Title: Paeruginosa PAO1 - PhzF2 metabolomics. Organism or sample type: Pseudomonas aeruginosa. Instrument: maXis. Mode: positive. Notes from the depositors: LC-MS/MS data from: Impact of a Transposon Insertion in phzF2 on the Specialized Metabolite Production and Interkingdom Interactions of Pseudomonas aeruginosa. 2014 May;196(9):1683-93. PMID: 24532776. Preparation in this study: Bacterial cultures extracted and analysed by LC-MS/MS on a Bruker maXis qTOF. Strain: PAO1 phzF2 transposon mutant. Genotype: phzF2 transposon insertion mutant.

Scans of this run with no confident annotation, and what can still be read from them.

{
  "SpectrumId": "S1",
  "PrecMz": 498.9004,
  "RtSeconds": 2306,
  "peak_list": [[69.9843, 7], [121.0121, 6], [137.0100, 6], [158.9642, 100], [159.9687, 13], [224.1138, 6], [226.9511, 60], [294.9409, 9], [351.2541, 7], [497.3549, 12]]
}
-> Reads as inorganic or metal-containing ion.

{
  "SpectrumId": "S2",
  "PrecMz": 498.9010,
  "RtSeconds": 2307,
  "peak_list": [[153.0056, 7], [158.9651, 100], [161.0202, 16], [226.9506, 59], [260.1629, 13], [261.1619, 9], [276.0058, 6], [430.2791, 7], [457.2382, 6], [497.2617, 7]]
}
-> Reads as inorganic or metal-containing ion.

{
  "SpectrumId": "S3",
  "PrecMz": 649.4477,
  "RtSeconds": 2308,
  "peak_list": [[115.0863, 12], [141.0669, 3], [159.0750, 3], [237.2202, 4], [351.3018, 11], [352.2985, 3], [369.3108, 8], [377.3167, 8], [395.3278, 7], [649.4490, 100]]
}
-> Fragments with one fitting formula: 115.0863 C5H11N2O+.
